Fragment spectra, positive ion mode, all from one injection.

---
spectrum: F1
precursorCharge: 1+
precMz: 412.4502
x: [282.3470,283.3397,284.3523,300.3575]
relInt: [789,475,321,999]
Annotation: Ion formula probably C27H58NO+. A better scan would help confirm this. Much of the strong signal is not assigned to this ion. RT 67.0 min.

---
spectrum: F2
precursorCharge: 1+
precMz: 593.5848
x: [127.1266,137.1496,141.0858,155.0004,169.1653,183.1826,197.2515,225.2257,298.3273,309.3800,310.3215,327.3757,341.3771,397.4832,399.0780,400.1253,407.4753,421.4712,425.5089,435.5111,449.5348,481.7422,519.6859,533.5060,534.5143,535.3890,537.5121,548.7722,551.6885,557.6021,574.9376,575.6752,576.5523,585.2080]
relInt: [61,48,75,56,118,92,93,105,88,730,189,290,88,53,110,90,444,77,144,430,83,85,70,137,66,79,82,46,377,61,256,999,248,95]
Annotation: Ion formula probably C39H77O3+. A better scan would help confirm this. RT 67.0 min.

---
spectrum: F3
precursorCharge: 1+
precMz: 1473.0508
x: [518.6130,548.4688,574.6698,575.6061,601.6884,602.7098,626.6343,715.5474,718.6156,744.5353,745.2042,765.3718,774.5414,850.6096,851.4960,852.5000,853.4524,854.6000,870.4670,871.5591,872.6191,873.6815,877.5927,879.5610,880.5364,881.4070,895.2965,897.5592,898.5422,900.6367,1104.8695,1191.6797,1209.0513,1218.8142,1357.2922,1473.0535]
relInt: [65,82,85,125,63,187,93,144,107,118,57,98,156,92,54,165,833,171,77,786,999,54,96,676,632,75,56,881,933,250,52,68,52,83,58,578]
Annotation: Ion formula probably C81H152NO17P2+. A better scan would help confirm this. Much of the strong signal is not assigned to this ion. RT 67.1 min.

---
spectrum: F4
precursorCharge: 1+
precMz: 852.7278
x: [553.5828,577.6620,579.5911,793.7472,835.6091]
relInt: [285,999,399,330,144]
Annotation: Ion formula probably C51H98NO8+. A better scan would help confirm this. RT 67.1 min.

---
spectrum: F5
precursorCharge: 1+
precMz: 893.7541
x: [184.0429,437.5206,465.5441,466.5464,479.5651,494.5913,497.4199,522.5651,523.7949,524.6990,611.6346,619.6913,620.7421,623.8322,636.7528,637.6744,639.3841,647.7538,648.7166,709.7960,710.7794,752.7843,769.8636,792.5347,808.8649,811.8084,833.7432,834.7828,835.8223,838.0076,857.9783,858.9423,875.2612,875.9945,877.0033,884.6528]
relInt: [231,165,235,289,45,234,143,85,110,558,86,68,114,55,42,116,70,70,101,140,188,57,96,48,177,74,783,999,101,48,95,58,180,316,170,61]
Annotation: Ion formula probably C53H101N2O8+. Another ion of the same compound would help confirm this. RT 67.1 min.

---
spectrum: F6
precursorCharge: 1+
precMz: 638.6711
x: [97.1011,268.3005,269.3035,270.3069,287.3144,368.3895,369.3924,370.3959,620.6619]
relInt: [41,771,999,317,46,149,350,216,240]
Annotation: Ion formula probably C42H86NO2+. What was isolated is the M+2 isotope of that ion. RT 67.1 min.

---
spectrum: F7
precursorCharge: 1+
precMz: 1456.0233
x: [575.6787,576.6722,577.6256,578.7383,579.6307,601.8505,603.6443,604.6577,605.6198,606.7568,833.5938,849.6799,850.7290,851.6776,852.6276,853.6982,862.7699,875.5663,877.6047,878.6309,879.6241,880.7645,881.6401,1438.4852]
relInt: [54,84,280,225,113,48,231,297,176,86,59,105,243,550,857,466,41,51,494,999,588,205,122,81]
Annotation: Ion formula probably C81H149O17P2+. Another ion of the same compound would help confirm this. Much of the strong signal is not assigned to this ion. RT 67.3 min.

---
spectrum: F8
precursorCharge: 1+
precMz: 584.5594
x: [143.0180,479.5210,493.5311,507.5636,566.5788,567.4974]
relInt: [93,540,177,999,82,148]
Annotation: Ion formula probably C36H74NO4+. A better scan would help confirm this. Much of the strong signal is not assigned to this ion. RT 67.4 min.

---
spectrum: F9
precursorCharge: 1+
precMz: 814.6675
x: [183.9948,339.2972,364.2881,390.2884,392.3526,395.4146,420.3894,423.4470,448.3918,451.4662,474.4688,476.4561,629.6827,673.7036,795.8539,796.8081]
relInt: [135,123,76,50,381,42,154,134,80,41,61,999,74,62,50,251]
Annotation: The ion is C47H93NO7P+. A better scan would help confirm this. RT 67.4 min.

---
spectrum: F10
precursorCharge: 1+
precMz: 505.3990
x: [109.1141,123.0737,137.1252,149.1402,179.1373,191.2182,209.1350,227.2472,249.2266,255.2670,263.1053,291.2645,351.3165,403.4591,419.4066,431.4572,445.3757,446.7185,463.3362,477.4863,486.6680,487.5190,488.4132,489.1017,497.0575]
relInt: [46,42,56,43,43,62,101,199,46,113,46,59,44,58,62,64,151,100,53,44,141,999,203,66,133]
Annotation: Ion formula probably C30H53N2O4+. A better scan would help confirm this. RT 67.4 min.

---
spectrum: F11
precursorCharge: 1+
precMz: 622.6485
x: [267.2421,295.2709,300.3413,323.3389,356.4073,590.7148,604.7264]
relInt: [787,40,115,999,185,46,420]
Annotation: Ion formula probably C41H84NO2+. A better scan would help confirm this. Much of the strong signal is not assigned to this ion. RT 67.5 min.

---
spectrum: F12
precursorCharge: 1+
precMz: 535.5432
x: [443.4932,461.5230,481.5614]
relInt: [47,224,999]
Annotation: Likely inorganic or metal-containing ion. RT 67.5 min.

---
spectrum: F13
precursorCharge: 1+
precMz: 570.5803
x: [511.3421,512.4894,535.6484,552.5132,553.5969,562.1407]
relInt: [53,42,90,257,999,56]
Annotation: Ion formula probably C36H76NO3+. A better scan would help confirm this. Much of the strong signal is not assigned to this ion. RT 67.5 min.

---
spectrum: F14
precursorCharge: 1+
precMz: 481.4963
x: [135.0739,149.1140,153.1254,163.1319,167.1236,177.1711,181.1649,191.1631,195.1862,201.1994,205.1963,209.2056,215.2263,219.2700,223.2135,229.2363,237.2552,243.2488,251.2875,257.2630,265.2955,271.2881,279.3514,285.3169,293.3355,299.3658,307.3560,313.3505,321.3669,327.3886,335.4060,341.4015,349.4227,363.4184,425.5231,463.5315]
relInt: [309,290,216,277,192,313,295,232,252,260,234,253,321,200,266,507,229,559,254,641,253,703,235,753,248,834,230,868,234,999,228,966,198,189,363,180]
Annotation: Ion formula probably C32H65O2+. A better scan would help confirm this. RT 67.6 min.

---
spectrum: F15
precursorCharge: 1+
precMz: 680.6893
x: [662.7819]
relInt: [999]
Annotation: The ion is C44H90NO3+. A better scan would help confirm this. Much of the strong signal is not assigned to this ion. RT 67.7 min.

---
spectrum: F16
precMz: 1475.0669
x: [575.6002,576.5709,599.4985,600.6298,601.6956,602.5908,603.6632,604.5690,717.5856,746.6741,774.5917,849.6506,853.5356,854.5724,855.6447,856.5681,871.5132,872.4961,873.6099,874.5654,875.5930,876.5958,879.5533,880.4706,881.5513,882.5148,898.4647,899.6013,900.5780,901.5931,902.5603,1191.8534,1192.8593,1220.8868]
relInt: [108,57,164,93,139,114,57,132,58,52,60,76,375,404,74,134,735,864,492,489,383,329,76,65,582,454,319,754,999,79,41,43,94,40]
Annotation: Ion formula probably C81H154NO17P2+. A better scan would help confirm this. Much of the strong signal is not assigned to this ion. RT 67.7 min.

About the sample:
Organism or sample type: Homo sapiens
Mass spectrometer: LTQ Orbitrap Velos
Treatment: icMERS-CoV infection
Material: Calu-3 2B4 cells
Method: lipidomics, positive mode
Time: 12 hours
Dataset: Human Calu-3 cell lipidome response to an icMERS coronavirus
